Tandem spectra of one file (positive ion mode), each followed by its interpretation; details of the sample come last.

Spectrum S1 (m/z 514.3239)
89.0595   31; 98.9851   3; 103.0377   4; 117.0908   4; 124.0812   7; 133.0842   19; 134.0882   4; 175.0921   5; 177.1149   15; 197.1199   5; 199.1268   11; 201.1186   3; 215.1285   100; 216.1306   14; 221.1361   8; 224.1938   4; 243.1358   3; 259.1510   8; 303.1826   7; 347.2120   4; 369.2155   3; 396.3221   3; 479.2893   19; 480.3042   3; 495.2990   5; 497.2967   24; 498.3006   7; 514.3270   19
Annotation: Ion C23H48NO11+, likely [M+NH4]+ of C23H44O11; structure open. Observed at 3.9 min.
Assigned peaks: 89.0595: C4H9O2+; 177.1149: C11H15NO+•; 215.1285: C11H19O4+; 497.2967: C23H45O11+; 514.3270: precursor
Possible structures for C23H44O11 [M+NH4]+ (probability): 0.18 O=C(O)CCCCCCCC(=O)OCCOCCOCCOCCOCCOCCOCCO (in silico); 0.82 not listed

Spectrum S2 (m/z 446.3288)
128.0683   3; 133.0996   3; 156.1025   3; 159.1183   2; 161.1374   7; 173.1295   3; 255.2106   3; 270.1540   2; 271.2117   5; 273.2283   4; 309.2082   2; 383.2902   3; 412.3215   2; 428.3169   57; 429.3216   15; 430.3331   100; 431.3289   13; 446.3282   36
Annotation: The ion is C27H44NO4+. Observed at 3.9 min.

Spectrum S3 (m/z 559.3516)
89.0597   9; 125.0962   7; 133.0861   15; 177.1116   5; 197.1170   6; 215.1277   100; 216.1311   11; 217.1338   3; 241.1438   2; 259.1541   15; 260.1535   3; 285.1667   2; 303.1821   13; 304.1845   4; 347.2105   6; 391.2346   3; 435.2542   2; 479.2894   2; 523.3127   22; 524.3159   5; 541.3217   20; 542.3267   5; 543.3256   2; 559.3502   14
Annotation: By mass alone: 125.0962 C8H13O+, 89.0597 C4H9O2+. No confident formula. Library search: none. Observed at 3.9 min.

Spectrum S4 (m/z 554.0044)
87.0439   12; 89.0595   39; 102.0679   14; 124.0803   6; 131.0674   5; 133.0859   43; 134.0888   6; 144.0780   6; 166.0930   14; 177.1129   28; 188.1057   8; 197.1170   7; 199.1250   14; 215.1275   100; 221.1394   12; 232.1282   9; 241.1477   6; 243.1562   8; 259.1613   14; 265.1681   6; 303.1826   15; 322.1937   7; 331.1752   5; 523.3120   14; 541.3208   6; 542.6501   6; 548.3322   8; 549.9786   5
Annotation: By mass alone: 89.0595 C4H9O2+, 87.0439 C4H7O2+. Often a marker: 89.0595 (polyethylene glycol unit); isomers are possible. No confident formula. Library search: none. Observed at 3.9 min.

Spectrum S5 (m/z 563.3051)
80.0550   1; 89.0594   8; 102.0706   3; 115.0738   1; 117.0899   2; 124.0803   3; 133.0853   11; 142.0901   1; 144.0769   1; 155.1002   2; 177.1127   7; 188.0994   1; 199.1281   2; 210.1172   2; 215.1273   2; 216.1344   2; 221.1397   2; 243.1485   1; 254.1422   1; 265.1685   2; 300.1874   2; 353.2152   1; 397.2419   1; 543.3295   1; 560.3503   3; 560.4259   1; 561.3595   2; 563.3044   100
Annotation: Ion formula probably C27H47O12+. A better scan would help confirm this. Observed at 4.0 min.
Assigned peaks: 89.0594: C4H9O2+; 117.0899: C6H13O2+; 177.1127: C8H17O4+; 215.1273: C11H19O4+; 300.1874: C23H24+•; 353.2152: C16H33O8+; 397.2419: C18H37O9+; 563.3044: precursor
Possible structures for C27H46O12 [M+H]+ (probability): 0.06 O=Cc1ccc(OCCOCCOCCOCCOCCOCCOCCOCCOCCOCCO)cc1; 0.04 COC(=O)Cc1ccc(OCCOCCOCCOCCOCCOCCOCCOCCOCCO)cc1; 0.90 not listed

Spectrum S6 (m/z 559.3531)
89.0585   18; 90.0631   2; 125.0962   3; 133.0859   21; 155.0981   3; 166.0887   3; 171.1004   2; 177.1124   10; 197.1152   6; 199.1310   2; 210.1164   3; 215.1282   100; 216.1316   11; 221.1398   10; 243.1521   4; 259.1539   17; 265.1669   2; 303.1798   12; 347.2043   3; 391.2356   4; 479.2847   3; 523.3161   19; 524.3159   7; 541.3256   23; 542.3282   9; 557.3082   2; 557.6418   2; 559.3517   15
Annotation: By mass alone: 89.0585 C4H9O2+. Often a marker: 89.0585 (polyethylene glycol unit); isomers are possible. No confident formula. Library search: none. Observed at 4.0 min.

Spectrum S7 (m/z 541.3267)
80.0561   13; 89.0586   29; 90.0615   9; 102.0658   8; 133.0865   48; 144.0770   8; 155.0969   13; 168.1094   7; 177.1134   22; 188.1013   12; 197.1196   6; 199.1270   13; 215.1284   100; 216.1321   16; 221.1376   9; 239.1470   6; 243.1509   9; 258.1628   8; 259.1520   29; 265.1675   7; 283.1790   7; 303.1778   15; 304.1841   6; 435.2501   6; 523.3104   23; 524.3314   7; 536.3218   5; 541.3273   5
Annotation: By mass alone: 89.0586 C4H9O2+. Often a marker: 89.0586 (polyethylene glycol unit); isomers are possible. No confident formula. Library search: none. Observed at 4.0 min.

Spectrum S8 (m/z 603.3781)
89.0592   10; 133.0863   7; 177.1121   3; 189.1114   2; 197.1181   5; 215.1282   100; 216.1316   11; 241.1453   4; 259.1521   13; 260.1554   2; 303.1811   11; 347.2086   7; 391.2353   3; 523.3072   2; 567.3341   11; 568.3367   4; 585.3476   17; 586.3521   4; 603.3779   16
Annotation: By mass alone: 89.0592 C4H9O2+. No confident formula. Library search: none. Observed at 4.0 min.

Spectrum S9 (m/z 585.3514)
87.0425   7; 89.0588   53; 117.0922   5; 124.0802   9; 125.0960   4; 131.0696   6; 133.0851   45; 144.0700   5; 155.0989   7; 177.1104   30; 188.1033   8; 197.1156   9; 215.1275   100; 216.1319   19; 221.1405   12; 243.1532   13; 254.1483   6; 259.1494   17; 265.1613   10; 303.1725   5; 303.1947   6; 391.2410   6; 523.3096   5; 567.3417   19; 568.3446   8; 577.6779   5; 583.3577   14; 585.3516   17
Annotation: [M+H]+ of C27H52O13; best candidate, uncertain: C#CCOCCOCCOCCOCCOCCOCCOCCOCCOCCOCCOCCOCCO. A better scan would help confirm this. Observed at 4.0 min.
Assigned peaks: 89.0588: C4H9O2+; 125.0960: C8H13O+; 131.0696: C6H11O3+; 197.1156: C11H17O3+; 215.1275: C11H19O4+; 303.1725: C22H23O+; 303.1947: C19H27O3+; 523.3096: C25H47O11+; 585.3516: precursor
Possible structures for C27H52O13 [M+H]+ (probability): 0.59 C#CCOCCOCCOCCOCCOCCOCCOCCOCCOCCOCCOCCOCCO; 0.41 not listed

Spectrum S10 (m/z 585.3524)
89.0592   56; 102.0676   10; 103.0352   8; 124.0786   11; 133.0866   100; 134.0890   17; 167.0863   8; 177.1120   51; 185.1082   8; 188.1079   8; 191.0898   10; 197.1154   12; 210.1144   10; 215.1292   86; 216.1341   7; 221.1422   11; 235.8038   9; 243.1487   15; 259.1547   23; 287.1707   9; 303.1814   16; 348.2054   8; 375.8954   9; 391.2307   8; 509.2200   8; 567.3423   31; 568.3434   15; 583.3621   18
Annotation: Mass differences fit H2O to 567.3423. By mass alone: 89.0592 C4H9O2+. Often a marker: 89.0592 (polyethylene glycol unit); isomers are possible. Formula candidates: C31H50N2NaO7+ (77% of fragment height). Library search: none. Observed at 4.0 min.

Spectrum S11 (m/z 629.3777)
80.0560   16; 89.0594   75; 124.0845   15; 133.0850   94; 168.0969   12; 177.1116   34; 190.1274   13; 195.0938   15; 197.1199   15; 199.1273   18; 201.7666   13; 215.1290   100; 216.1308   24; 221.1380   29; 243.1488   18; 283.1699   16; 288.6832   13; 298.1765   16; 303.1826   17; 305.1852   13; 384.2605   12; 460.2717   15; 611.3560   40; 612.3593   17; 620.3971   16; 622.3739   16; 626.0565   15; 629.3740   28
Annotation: Ion formula probably C29H57O14+. A better scan would help confirm this. Observed at 4.1 min.

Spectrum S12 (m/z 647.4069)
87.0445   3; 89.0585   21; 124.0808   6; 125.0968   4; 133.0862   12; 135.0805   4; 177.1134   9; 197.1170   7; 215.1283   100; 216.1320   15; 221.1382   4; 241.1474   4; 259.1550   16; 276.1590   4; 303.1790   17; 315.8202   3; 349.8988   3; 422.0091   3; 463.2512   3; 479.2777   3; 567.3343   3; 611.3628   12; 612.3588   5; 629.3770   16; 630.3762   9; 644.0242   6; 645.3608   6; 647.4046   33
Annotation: By mass alone: 89.0585 C4H9O2+. Often a marker: 89.0585 (polyethylene glycol unit); isomers are possible. No confident formula. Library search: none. Observed at 4.1 min.

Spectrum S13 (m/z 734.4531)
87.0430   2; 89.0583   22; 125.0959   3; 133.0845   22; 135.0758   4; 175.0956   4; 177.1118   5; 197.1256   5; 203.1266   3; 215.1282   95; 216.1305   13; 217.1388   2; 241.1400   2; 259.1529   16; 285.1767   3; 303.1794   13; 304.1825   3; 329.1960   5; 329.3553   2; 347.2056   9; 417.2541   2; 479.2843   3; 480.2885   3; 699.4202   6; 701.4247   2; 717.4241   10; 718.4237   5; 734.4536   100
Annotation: Ion C33H68NO16+, likely [M+NH4]+ of C33H64O16; structure open. Observed at 4.1 min.
Assigned peaks: 175.0956: C8H15O4+; 177.1118: C8H17O4+; 215.1282: C11H19O4+; 259.1529: C13H23O5+; 303.1794: C15H27O6+; 329.1960: C17H29O6+; 347.2056: C17H31O7+; 717.4241: C33H65O16+; 718.4237: C32H64NO16+; 734.4536: precursor

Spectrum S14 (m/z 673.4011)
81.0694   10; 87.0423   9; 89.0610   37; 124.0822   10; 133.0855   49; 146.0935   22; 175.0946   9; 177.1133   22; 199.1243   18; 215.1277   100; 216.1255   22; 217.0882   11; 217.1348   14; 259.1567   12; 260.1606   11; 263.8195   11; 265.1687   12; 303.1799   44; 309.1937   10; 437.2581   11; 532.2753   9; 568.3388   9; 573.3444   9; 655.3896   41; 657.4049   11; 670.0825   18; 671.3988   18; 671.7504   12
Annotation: Ion formula probably C31H61O15+. A better scan would help confirm this. Observed at 4.1 min.
Assigned peaks: 81.0694: C6H9+; 215.1277: C11H19O4+; 303.1799: C15H27O6+; 573.3444: C26H53O13+; 655.3896: C31H59O14+
Possible structures for C31H60O15 [M+H]+ (probability): 0.10 C#CCOCCOCCOCCOCCOCCOCCOCCOCCOCCOCCOCCOCCOCCOCCO; 0.90 not listed

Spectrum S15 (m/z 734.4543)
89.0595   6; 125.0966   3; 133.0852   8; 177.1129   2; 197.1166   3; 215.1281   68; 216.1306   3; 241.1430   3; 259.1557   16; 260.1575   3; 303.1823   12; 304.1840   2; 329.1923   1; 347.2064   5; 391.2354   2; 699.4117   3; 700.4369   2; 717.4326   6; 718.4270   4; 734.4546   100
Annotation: Ion formula probably C33H68NO16+. Observed at 4.1 min.
Assigned peaks: 89.0595: C4H9O2+; 125.0966: C8H13O+; 215.1281: C11H19O4+; 241.1430: C13H21O4+; 259.1557: C16H21NO2+•; 303.1823: C18H25NO3+•; 347.2064: C17H31O7+; 699.4117: C33H63O15+; 734.4546: precursor

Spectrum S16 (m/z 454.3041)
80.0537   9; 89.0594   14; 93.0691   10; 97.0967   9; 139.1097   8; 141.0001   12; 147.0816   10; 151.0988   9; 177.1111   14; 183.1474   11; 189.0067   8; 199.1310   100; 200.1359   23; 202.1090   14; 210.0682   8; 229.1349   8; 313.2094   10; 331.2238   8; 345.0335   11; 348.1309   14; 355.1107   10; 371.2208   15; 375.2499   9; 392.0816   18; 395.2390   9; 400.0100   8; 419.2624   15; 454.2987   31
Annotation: By mass alone: 93.0691 C7H9+, 89.0594 C4H9O2+. No confident formula. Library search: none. Observed at 4.1 min.

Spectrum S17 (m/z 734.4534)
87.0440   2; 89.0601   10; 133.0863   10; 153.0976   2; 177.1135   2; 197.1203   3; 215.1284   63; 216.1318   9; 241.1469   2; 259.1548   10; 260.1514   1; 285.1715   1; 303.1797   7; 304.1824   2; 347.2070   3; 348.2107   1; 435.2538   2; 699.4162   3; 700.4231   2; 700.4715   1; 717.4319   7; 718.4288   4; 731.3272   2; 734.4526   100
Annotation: Ion C33H68NO16+, likely [M+NH4]+ of C33H64O16; structure open. Observed at 4.1 min.
Assigned peaks: 89.0601: C4H9O2+; 215.1284: C11H19O4+; 259.1548: C13H23O5+; 303.1797: C15H27O6+; 347.2070: C17H31O7+; 699.4162: C33H63O15+; 734.4526: precursor

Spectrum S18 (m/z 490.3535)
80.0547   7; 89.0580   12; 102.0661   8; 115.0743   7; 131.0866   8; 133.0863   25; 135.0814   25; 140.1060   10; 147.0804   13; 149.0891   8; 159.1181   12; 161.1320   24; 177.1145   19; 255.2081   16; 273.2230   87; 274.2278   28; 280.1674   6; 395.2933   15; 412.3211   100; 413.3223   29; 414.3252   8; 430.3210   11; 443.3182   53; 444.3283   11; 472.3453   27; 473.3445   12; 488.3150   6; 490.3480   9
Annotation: The ion is C29H48NO5+. A better scan would help confirm this. Observed at 4.1 min.

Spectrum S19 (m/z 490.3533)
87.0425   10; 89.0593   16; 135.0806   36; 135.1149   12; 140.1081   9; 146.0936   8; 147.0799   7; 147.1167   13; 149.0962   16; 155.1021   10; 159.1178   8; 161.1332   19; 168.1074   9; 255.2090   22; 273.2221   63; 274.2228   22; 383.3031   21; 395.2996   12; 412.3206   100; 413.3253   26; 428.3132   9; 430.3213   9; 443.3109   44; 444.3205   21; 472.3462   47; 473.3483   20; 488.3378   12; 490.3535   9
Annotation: Ion C29H48NO5+, likely [M+H]+ of C29H47NO5; structure open. A better scan would help confirm this. Observed at 4.1 min.
Assigned peaks: 135.0806: C9H11O+; 147.0799: C10H11O+; 147.1167: C11H15+; 149.0962: C10H13O+; 255.2090: C19H27+; 273.2221: C19H29O+; 412.3206: C27H42NO2+; 428.3132: C27H42NO3+; 444.3205: C28H44O4+•; 490.3535: precursor

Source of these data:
Organism or sample type: Homo sapiens
Instrument: maXis
Study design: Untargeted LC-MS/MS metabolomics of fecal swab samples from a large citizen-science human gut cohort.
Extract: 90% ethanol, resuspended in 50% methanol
Material: feces
Project: AmericanGut3K dataset
Tags: Fecal
